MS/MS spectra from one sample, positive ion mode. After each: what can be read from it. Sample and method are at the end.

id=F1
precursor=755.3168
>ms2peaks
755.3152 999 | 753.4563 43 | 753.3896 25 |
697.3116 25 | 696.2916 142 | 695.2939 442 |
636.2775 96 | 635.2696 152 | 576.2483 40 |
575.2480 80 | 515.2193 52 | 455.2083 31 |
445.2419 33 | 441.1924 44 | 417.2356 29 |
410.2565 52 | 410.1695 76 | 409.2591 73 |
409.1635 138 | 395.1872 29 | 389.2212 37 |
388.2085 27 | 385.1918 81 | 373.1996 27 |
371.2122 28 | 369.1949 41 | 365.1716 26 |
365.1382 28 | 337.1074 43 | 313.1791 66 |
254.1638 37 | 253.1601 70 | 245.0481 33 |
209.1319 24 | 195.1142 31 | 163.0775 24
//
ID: Losses from the precursor: C2H4O2 to 695.2939, C6H12O6 to 575.2480. No formula scored well. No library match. Retention 5.5 min.

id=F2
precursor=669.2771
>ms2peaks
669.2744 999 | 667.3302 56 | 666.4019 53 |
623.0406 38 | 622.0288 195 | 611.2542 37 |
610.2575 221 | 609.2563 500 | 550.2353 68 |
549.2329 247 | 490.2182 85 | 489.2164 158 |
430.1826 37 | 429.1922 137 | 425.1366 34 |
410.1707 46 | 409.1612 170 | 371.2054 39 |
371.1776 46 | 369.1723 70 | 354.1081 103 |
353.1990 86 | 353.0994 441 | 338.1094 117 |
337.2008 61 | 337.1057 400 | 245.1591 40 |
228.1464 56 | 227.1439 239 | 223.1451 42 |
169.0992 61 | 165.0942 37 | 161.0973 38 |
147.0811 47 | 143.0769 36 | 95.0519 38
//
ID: Tentative composition C30H46NaO15+. Retention 5.3 min.
Peak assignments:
- 669.2744 C30H46NaO15+ (precursor)
- 489.2164 C19H37O14+
- 429.1922 C22H30NaO7+
- 353.1990 C19H29O6+
- 227.1439 C16H19O+
- 161.0973 C11H13O+
- 147.0811 C10H11O+

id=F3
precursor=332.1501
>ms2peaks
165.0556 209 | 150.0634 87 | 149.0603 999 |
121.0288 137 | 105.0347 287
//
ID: Likely Diethylene glycol dibenzoate, O=C(OCCOCCOC(=O)c1ccccc1)c1ccccc1 (C18H18O5, [M+NH4]+). This scan alone may not settle the call. Retention 5.2 min.
Possible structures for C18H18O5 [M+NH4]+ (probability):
- 0.85 Diethylene glycol dibenzoate, O=C(OCCOCCOC(=O)c1ccccc1)c1ccccc1
- 0.15 not listed
Peak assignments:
- 165.0556 C9H9O3+ (piece *OCCOC(=O)c1ccccc1)
- 149.0603 C9H9O2+ (piece *CCOC(=O)c1ccccc1)
- 121.0288 C7H5O2+ (piece *OC(=O)c1ccccc1)
- 105.0347 C7H5O+ benzoyl

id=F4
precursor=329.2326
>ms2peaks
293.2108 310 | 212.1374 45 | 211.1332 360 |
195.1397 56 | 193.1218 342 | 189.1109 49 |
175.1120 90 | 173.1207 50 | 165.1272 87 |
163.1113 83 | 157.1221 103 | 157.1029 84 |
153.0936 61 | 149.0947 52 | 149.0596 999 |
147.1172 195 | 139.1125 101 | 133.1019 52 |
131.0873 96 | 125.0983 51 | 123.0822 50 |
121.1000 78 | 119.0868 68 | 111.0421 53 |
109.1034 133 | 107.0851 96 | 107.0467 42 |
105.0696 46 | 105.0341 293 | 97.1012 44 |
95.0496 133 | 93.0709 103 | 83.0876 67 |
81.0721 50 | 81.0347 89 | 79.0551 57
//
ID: A weak lead: FA 18:2;O3, C18H32O5, [M+H]+. Retention 5.0 min.
Peak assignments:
- 293.2108 C18H29O3+ loss of 2 H2O
- 211.1332 C12H19O3+
- 195.1397 C12H19O2+
- 189.1109 C9H17O4+
- 175.1120 C12H15O+
- 165.1272 C11H17O+
- 163.1113 C11H15O+
- 157.1221 C9H17O2+
- 157.1029 C12H13+
- 149.0947 C10H13O+
- 149.0596 C9H9O2+
- 147.1172 C11H15+
- 139.1125 C9H15O+
- 133.1019 C10H13+
- 131.0873 C10H11+
- 123.0822 C8H11O+
- 121.1000 C9H13+
- 119.0868 C9H11+
- 107.0851 C8H11+
- 105.0696 C8H9+
- 105.0341 C7H5O+
- 97.1012 C7H13+
- 95.0496 C6H7O+
- 93.0709 C7H9+
- 81.0347 C5H5O+
- 79.0551 C6H7+

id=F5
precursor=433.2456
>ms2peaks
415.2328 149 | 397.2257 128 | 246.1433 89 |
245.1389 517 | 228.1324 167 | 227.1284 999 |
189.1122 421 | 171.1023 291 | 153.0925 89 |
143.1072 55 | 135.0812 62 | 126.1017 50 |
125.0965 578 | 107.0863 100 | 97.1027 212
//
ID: Likely magnesium adduct ion: MgC18H39N3O5S+. Retention 4.9 min.

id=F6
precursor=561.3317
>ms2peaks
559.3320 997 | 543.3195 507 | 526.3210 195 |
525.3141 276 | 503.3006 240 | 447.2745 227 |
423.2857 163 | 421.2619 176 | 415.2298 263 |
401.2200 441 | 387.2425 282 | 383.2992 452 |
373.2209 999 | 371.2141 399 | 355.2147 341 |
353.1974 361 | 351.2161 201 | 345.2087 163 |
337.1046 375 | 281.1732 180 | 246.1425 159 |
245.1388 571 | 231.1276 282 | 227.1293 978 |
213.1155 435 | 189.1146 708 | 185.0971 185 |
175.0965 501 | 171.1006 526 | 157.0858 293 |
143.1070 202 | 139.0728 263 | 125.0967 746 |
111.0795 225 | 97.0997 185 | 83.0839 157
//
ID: Tentative composition C28H49O11+. Retention 5.5 min.
Peak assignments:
- 543.3195 C28H47O10+ loss of H2O
- 447.2745 C26H39O6+
- 415.2298 C21H35O8+
- 401.2200 C20H33O8+
- 387.2425 C20H35O7+
- 383.2992 C26H39O2+
- 373.2209 C19H33O7+
- 355.2147 C19H31O6+
- 353.1974 C19H29O6+
- 351.2161 C20H31O5+
- 281.1732 C16H25O4+
- 245.1388 C12H21O5+
- 227.1293 C12H19O4+
- 189.1146 C9H17O4+
- 185.0971 C13H13O+
- 175.0965 C8H15O4+
- 171.1006 C9H15O3+
- 157.0858 C8H13O3+
- 143.1070 C8H15O2+
- 125.0967 C8H13O+
- 111.0795 C7H11O+
- 97.0997 C7H13+
- 83.0839 C6H11+

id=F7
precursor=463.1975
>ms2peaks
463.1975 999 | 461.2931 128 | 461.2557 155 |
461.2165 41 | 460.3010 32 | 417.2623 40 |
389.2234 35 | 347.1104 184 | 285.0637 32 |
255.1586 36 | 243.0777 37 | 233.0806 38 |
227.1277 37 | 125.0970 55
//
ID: Tentative composition C22H32NaO9+. This scan alone may not settle the call. Retention 5.4 min.

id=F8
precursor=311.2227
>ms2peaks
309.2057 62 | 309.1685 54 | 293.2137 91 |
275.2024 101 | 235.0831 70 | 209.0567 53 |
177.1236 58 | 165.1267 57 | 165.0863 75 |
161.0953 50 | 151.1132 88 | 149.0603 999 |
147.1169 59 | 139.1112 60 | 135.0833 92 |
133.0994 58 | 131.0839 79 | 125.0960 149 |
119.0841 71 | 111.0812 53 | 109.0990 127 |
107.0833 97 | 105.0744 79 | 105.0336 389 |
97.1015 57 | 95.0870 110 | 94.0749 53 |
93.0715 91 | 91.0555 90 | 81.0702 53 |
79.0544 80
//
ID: Ion C18H31O4+, likely [M+H]+ of C18H30O4; structure open. Retention 5.0 min.
Peak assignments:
- 293.2137 C18H29O3+ loss of H2O
- 275.2024 C18H27O2+ loss of 2 H2O
- 165.1267 C11H17O+
- 161.0953 C11H13O+
- 151.1132 C10H15O+
- 149.0603 C9H9O2+
- 147.1169 C11H15+
- 139.1112 C9H15O+
- 131.0839 C10H11+
- 125.0960 C8H13O+
- 119.0841 C9H11+
- 111.0812 C7H11O+
- 105.0336 C7H5O+
- 97.1015 C7H13+
- 95.0870 C7H11+
- 93.0715 C7H9+
- 91.0555 C7H7+
- 81.0702 C6H9+
- 79.0544 C6H7+

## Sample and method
Organism: Homo sapiens
Mass spectrometer: maXis
Preparation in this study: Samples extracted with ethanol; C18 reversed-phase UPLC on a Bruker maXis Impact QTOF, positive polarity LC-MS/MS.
Clinical group: healthy late preterm infant
Material: skin swab
Method: C18 RP-UPLC maXis Impact positive mode
